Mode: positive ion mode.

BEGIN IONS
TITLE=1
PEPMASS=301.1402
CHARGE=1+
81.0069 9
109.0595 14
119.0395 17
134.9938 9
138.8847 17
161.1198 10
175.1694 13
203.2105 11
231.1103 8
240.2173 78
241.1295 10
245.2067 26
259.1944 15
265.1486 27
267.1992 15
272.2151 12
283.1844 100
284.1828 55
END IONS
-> The ion is C16H22NaO4+. This ion alone may not settle the call. Some main peaks are unassigned, so the spectrum may be mixed. It comes off at 24.8 min.

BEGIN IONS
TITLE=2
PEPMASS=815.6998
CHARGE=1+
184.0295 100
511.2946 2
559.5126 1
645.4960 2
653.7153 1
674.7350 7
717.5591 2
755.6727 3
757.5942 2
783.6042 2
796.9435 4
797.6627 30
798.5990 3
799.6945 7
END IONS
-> Ion formula probably C47H96N2O6P+. It comes off at 24.8 min.

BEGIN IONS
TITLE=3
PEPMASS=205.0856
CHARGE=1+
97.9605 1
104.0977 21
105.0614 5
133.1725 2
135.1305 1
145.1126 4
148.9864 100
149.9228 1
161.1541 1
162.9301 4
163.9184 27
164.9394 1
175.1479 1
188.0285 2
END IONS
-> Ion formula probably C12H13O3+. This scan alone may not settle the call. Some main peaks are unassigned, so the spectrum may be mixed. It comes off at 24.9 min.

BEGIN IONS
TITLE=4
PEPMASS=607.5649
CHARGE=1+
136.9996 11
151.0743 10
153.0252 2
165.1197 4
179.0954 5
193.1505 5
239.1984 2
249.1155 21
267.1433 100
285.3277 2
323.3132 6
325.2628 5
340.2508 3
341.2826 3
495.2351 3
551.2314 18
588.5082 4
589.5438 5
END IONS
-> The ion is C39H75O4+. This scan alone may not settle the call. Some main peaks are unassigned, so the spectrum may be mixed. It comes off at 25.0 min.

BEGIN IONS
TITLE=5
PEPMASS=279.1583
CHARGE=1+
131.1597 1
149.0232 100 C8H5O3+
182.0066 1
206.9758 1
242.2823 1
END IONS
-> C16H23O4+; most likely C16H22O4 as [M+H]+. No structure assigned. Likely class: Benzene and substituted derivatives. It comes off at 25.0 min.
Possible structures for C16H22O4 [M+H]+ (probability): Dibutyl phthalate, CCCCOC(=O)c1ccccc1C(=O)OCCCC (0.27); Diisobutyl phthalate, CC(C)COC(=O)c1ccccc1C(=O)OCC(C)C (0.08); Octyl hydrogen phthalate, CCCCCCCCOC(=O)c1ccccc1C(=O)O (0.07); other (0.58)

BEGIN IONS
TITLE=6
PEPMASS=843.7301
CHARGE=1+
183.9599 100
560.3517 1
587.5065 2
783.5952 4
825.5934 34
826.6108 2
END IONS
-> Ion formula probably C49H100N2O6P+. This scan alone may not settle the call. Some main peaks are unassigned, so the spectrum may be mixed. It comes off at 25.0 min.

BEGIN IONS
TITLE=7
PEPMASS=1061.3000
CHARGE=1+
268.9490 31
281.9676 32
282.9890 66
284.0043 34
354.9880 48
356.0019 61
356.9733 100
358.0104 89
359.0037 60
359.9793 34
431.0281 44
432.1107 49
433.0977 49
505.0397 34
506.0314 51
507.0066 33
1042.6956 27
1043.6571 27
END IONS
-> Likely siloxane background ion. This scan alone may not settle the call. It comes off at 25.1 min.

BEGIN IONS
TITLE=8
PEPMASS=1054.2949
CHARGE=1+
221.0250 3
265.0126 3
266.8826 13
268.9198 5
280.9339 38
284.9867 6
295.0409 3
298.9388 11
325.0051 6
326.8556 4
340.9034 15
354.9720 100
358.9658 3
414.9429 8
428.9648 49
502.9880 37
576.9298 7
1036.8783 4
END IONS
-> Likely siloxane background ion. This scan alone may not settle the call. It comes off at 25.1 min.

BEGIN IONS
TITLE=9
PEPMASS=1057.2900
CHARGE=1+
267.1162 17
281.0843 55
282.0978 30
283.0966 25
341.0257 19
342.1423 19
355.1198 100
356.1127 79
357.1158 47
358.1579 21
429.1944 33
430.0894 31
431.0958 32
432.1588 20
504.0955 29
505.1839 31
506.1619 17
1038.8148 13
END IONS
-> Likely siloxane background ion. This scan alone may not settle the call. It comes off at 25.1 min.

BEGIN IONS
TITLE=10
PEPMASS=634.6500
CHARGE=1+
95.0853 2
97.1011 2
109.1011 2
252.2688 10 C17H34N+
253.2723 12
254.2757 4
264.2690 75 C18H34N+
265.2721 100
266.2838 55 C18H36N+
268.3002 3
282.2795 18 C18H36NO+
283.2825 22
284.2946 9 C18H38NO+
368.3891 22 C24H50NO+
369.3918 3
370.3960 2
616.6387 41 C42H82NO+ (H2O lost)
634.6460 6 C42H84NO2+ precursor
END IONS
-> Ion formula probably C42H84NO2+. It comes off at 25.2 min.
Possible structures for C42H83NO2 [M+H]+ (probability): N-[(E,2S,3R)-3-hydroxyoctadec-4-en-2-yl]tetracosanamide, CCCCCCCCCCCCCC=CC(O)C(C)NC(=O)CCCCCCCCCCCCCCCCCCCCCCC (0.12); CCCCCCCCCCCCCC=CC(O)CCNC(=O)CCCCCCCCCCCCCCCCCCCCCCC (in silico) (0.05); CCCCCCCCCCCCCC=CCC(CO)NC(=O)CCCCCCCCCCCCCCCCCCCCCCC (in silico) (0.03); other (0.80)

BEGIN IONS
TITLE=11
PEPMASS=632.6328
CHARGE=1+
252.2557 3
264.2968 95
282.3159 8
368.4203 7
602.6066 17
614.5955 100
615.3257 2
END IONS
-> The ion is C42H82NO2+. This scan alone may not settle the call. Some main peaks are unassigned, so the spectrum may be mixed. It comes off at 25.3 min.

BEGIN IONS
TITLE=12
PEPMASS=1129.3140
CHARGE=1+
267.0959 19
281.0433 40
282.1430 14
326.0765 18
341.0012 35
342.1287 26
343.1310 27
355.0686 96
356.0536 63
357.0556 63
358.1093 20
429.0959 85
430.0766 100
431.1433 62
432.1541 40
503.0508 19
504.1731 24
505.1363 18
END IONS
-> Likely siloxane background ion. This scan alone may not settle the call. It comes off at 25.4 min.

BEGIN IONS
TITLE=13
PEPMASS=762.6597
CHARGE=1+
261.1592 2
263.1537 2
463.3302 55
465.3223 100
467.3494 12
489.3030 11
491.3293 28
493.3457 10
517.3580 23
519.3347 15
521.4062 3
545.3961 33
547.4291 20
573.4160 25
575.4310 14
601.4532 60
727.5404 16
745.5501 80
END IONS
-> Ion formula probably C47H88NO6+. This scan alone may not settle the call. Some main peaks are unassigned, so the spectrum may be mixed. It comes off at 25.4 min.

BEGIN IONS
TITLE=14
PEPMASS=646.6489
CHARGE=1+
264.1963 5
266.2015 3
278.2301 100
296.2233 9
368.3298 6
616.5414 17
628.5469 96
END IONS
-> The ion is C43H84NO2+. This scan alone may not settle the call. Some main peaks are unassigned, so the spectrum may be mixed. It comes off at 25.4 min.

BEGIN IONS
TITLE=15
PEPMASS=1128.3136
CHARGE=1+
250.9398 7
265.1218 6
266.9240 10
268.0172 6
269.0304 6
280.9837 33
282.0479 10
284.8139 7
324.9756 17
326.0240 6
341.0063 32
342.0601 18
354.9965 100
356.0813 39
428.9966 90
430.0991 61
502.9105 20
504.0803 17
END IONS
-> Likely siloxane background ion. This scan alone may not settle the call. It comes off at 25.5 min.

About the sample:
Species: Homo sapiens
Mass spectrometer: LTQ Velos ETD
Study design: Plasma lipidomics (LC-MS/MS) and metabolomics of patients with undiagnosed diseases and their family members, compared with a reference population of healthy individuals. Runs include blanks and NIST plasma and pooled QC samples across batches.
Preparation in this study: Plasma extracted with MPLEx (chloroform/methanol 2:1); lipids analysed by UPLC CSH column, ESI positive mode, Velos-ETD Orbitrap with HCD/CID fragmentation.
Method: LC-MS/MS lipidomics, positive mode
Clinical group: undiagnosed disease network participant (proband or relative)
Material: blood plasma
Dataset: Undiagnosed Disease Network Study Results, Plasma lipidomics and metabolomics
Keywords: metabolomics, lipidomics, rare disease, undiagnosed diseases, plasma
